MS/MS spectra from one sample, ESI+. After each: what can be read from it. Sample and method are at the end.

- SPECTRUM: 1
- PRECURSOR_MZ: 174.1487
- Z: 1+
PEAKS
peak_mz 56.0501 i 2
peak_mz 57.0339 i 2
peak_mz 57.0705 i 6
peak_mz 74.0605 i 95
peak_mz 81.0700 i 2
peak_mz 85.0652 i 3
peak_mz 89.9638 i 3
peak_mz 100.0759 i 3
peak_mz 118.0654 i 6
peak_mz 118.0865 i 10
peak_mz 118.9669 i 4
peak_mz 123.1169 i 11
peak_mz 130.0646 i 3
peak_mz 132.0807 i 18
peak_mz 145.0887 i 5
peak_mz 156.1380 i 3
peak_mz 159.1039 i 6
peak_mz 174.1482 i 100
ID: [M+H]+ of C9H19NO2; best candidate, uncertain: CC1(C)CC(O)CC(C)(C)N1O. Retention 0.3 min.
Ranked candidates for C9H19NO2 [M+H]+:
  0.58 CC1(C)CC(O)CC(C)(C)N1O
  0.07 (1-hydroxy-2,2,5,5-tetramethylpyrrolidin-3-yl)methanol, CC1(C)CC(CO)C(C)(C)N1O
  0.05 1-hydroxy-4-methoxy-2,2,6-trimethylpiperidine, COC1CC(C)N(O)C(C)(C)C1
  0.30 something else
Fragment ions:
  174.1482 C9H20NO2+ (precursor)
  118.0865 C5H12NO2+ (C4H8 lost)
  74.0605 C3H8NO+
  57.0705 C4H9+

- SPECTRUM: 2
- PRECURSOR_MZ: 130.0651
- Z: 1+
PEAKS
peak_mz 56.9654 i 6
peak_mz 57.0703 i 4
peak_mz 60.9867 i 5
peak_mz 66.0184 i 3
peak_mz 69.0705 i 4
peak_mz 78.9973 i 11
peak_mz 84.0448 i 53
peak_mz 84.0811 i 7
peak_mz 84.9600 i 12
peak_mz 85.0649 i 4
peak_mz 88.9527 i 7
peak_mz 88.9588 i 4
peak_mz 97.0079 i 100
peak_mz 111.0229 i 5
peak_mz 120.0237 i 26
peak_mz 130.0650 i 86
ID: Composition C9H8N+; not identified further. Some main peaks are unassigned, so the spectrum may be mixed. Retention 0.3 min.

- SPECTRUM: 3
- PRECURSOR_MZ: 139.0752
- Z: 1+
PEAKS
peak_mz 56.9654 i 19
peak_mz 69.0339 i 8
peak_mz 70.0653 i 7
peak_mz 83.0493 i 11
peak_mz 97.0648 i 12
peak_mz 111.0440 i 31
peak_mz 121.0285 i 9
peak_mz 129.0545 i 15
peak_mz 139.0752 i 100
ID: Mass differences fit C2H4 to 111.0440, C2H2O to 97.0648. Small ions: 111.0440 C6H7O2+, 97.0648 C6H9O+, 83.0493 C5H7O+, 70.0653 C4H8N+, 69.0339 C4H5O+. Commonly read as 70.0653 (proline immonium), though other structures fit. Retention 0.9 min.

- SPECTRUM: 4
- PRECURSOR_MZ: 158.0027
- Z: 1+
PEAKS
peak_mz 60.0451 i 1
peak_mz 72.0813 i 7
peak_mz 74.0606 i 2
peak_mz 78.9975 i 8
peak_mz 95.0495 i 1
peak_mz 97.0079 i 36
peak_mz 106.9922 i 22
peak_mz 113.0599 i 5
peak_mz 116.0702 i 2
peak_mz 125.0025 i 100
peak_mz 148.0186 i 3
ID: Unknown. Retention 1.3 min.

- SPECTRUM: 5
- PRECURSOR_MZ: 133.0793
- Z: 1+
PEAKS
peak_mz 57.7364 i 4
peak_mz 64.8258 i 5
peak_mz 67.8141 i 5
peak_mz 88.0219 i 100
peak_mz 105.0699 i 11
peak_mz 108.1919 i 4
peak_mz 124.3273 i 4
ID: Likely formula C5H12N2S ([M+H]+, ion C5H13N2S+). Retention 1.5 min.
Ranked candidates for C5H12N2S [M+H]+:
  0.43 Tetramethylthiourea, CN(C)C(=S)N(C)C
  0.57 something else
Fragment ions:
  88.0219 C3H6NS+ (C2H7N lost)

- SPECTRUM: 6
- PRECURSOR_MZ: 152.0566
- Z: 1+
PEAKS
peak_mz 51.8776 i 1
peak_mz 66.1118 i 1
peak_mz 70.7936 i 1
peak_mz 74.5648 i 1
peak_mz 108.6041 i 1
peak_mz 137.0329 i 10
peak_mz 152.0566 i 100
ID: Composition C5H6N5O+; not identified further. This scan alone may not settle the call. Retention 1.7 min.

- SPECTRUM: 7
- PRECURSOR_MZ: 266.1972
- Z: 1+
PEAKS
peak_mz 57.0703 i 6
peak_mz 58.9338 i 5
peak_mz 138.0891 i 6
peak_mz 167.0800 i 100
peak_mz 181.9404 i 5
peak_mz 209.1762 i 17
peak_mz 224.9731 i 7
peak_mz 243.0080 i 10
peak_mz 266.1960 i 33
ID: Small ions: 57.0703 C4H9+. Retention 2.9 min.

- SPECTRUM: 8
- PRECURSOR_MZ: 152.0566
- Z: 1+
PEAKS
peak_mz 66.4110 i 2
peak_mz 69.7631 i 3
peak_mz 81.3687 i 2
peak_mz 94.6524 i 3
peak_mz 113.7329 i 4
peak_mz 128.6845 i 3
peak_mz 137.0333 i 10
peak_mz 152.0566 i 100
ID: Composition C5H6N5O+; not identified further. This scan alone may not settle the call. Retention 3.1 min.

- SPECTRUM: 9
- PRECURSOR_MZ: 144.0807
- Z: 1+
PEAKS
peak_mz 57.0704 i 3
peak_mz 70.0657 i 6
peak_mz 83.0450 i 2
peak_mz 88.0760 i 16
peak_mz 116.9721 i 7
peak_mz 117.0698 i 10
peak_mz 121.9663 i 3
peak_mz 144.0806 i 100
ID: Composition C10H10N+; not identified further. Retention 3.1 min.

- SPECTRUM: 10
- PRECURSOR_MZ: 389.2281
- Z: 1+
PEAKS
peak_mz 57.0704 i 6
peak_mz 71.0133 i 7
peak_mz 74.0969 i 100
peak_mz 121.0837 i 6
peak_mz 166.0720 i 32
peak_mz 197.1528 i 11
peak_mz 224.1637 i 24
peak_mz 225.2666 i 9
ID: Small ions: 166.0720 C6H8N5O+, 74.0969 C4H12N+, 71.0133 C3H3O2+, 57.0704 C4H9+. Retention 3.9 min.

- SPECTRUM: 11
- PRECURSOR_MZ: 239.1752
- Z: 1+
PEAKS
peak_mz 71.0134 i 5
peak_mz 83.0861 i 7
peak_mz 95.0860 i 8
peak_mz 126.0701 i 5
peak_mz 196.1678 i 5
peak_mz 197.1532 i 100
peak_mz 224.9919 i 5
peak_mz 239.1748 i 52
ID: Ion formula probably C13H23N2O2+. Retention 4.4 min.
Fragment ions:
  239.1748 C13H23N2O2+ (precursor)
  197.1532 C12H21O2+ (CH2N2 lost)
  95.0860 C7H11+
  83.0861 C6H11+
  71.0134 C3H3O2+

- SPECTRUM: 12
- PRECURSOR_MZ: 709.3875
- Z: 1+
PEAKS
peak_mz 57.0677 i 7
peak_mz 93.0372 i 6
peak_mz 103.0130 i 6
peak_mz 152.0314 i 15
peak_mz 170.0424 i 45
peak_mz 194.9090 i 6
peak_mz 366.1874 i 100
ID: Composition C34H58N2NaO12+; not identified further. This ion alone may not settle the call. Retention 4.4 min.

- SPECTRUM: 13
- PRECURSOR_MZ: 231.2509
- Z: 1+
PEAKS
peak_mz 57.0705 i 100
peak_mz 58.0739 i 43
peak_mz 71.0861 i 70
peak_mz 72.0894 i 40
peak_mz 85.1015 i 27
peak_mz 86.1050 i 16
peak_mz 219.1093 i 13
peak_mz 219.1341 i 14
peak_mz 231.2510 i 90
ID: Composition C14H32NO+; not identified further. What was isolated is the M+1 isotope of that ion. Retention 4.5 min.

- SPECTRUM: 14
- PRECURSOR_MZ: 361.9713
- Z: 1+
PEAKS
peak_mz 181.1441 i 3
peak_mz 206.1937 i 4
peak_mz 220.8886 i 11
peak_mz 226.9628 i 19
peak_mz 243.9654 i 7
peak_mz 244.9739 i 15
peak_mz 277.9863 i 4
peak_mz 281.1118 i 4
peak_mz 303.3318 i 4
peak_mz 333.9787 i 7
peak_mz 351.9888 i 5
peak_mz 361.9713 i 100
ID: Likely inorganic or metal-containing ion. Retention 4.6 min.

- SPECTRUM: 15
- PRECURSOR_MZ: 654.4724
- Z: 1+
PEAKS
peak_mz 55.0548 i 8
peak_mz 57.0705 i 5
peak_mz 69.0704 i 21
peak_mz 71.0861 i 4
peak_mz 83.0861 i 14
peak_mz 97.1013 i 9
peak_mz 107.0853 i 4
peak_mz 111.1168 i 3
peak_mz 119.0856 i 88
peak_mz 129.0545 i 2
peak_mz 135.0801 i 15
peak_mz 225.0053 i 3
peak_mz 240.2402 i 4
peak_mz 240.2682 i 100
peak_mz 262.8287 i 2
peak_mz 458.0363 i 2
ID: Tentative formulas, best first: C40H64NO6+, score 0.82. If C40H64NO6+: peaks explained: 240.2682 C16H34N+, 135.0801 C9H11O+, 119.0856 C9H11+, 97.1013 C7H13+, 83.0861 C6H11+, 69.0704 C5H9+, 57.0705 C4H9+, 55.0548 C4H7+. Retention 4.9 min.

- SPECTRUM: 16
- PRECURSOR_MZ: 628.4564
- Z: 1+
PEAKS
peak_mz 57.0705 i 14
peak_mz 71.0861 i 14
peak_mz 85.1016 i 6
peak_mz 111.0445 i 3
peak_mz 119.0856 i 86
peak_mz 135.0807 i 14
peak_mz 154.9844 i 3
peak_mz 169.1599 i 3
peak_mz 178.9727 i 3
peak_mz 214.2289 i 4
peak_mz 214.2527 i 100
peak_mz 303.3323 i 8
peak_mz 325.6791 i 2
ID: Tentative formulas, best first: C38H62NO6+, score 0.89. If C38H62NO6+: fragment formulas: 214.2527 C14H32N+, 135.0807 C9H11O+, 119.0856 C9H11+, 85.1016 C6H13+, 71.0861 C5H11+, 57.0705 C4H9+. Retention 4.9 min.

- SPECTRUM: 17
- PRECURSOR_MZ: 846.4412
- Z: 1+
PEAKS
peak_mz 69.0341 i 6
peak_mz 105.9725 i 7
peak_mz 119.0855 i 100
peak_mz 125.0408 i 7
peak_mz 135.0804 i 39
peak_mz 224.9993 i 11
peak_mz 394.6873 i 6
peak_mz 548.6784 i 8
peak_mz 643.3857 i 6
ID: Small ions: 135.0804 C9H11O+, 119.0855 C9H11+. Retention 4.9 min.

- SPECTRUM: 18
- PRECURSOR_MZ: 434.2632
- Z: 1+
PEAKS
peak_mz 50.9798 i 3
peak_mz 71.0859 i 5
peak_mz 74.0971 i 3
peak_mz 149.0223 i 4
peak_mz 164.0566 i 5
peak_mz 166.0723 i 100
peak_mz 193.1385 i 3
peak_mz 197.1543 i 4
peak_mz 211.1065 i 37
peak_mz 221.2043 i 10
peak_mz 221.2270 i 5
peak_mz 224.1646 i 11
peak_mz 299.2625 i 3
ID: Small ions: 166.0723 C6H8N5O+, 164.0566 C6H6N5O+, 71.0859 C5H11+. Retention 5.1 min.

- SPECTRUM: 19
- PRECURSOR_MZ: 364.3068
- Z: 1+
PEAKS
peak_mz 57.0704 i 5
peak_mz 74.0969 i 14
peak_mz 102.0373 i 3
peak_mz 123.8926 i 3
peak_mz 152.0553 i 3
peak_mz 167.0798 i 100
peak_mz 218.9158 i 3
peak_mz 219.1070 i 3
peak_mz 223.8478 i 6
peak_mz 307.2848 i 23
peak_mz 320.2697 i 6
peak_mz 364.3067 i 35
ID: Small ions: 74.0969 C4H12N+, 57.0704 C4H9+. Retention 5.3 min.

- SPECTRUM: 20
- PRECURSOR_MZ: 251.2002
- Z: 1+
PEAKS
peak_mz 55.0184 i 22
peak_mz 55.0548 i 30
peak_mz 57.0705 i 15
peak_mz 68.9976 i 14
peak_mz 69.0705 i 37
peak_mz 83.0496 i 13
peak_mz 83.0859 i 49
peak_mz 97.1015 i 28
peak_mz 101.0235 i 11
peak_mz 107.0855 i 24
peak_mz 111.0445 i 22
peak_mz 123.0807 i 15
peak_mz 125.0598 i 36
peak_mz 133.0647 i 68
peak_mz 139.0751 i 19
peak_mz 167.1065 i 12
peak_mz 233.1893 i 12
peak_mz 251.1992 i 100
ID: Mass differences fit H2O to 233.1893. Small ions: 125.0598 C7H9O2+, 123.0807 C8H11O+, 111.0445 C6H7O2+, 107.0855 C8H11+, 97.1015 C7H13+, 83.0859 C6H11+, 83.0496 C5H7O+. Retention 5.3 min.

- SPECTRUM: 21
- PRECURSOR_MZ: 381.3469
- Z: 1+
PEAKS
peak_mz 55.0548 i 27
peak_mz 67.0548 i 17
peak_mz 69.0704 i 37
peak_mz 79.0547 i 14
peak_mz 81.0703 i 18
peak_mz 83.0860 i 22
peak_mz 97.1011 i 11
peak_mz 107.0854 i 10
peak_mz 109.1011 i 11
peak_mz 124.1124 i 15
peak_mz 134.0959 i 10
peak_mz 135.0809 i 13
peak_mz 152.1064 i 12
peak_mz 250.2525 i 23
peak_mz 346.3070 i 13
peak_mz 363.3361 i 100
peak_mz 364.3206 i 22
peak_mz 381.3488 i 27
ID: Composition C23H45N2O2+; not identified further. Retention 5.4 min.
Fragment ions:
  381.3488 C23H45N2O2+ (precursor)
  364.3206 C23H42NO2+ (NH3 lost)
  250.2525 C17H32N+
  152.1064 C9H14NO+
  135.0809 C9H11O+
  134.0959 C9H12N+
  124.1124 C8H14N+
  109.1011 C8H13+
  107.0854 C8H11+
  97.1011 C7H13+
  83.0860 C6H11+
  81.0703 C6H9+
  79.0547 C6H7+
  69.0704 C5H9+
  67.0548 C5H7+
  55.0548 C4H7+

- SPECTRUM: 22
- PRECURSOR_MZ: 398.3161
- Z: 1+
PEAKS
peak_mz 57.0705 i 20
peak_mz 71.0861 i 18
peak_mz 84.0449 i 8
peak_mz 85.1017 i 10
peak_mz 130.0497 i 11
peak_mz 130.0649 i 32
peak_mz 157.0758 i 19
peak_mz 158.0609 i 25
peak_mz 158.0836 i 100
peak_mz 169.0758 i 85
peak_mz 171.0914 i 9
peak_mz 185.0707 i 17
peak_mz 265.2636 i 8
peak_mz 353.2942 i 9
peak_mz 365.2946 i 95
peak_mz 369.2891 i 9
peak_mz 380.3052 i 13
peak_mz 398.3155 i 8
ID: Mass differences fit H2O to 380.3052. Tentative formulas, best first: C25H40N3O+, score 0.88. Top candidate: [M+H]+ of C25H39N3O. If C25H40N3O+: fragments: 380.3052 C25H38N3+, 265.2636 C17H33N2+, 185.0707 C11H9N2O+, 171.0914 C11H11N2+, 169.0758 C11H9N2+, 158.0609 C10H8NO+, 157.0758 C10H9N2+, 130.0649 C9H8N+, 85.1017 C6H13+, 84.0449 C4H6NO+, 71.0861 C5H11+, 57.0705 C4H9+. Retention 5.5 min.

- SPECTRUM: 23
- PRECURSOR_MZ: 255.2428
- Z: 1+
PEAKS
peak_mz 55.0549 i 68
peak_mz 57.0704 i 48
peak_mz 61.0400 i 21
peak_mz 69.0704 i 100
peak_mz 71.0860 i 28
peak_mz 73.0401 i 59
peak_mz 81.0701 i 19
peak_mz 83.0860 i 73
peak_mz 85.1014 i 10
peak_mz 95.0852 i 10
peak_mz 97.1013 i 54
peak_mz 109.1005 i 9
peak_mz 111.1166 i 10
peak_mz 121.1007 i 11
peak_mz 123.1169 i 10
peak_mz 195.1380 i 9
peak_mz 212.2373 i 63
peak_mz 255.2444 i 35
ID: Ion formula probably C15H31N2O+. Retention 5.5 min.
Fragment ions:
  255.2444 C15H31N2O+ (precursor)
  212.2373 C14H30N+ (HNCO lost)
  123.1169 C9H15+
  121.1007 C9H13+
  111.1166 C8H15+
  109.1005 C8H13+
  97.1013 C7H13+
  95.0852 C7H11+
  85.1014 C6H13+
  83.0860 C6H11+
  81.0701 C6H9+
  73.0401 C2H5N2O+
  71.0860 C5H11+
  69.0704 C5H9+
  57.0704 C4H9+
  55.0549 C4H7+

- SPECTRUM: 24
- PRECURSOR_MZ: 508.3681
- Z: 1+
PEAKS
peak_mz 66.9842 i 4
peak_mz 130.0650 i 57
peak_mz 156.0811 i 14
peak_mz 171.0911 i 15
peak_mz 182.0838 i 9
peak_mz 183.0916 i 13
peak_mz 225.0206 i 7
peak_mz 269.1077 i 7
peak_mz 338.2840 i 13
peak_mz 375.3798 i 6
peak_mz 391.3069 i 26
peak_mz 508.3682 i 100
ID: Small ions: 156.0811 C11H10N+, 130.0650 C9H8N+. Commonly read as 130.0650 (indole methylene), though other structures fit. Retention 5.5 min.

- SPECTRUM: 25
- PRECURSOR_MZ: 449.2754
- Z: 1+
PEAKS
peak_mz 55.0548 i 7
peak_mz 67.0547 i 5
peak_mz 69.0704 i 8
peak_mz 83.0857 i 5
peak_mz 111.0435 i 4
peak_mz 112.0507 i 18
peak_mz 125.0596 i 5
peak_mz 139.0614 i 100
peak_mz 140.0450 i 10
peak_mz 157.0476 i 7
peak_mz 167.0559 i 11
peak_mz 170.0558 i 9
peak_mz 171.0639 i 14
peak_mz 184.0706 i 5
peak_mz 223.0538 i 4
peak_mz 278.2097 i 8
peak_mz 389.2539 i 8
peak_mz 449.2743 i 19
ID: Small ions: 170.0558 C6H8N3O3+, 139.0614 C5H7N4O+, 112.0507 C4H6N3O+, 83.0857 C6H11+, 69.0704 C5H9+, 67.0547 C5H7+, 55.0548 C4H7+. Retention 5.6 min.

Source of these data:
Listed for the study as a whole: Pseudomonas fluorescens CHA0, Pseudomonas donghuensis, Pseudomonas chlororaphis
Instrument: Q Exactive HF
Preparation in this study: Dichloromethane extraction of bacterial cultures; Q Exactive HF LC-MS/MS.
Extract: dichloromethane
Dataset: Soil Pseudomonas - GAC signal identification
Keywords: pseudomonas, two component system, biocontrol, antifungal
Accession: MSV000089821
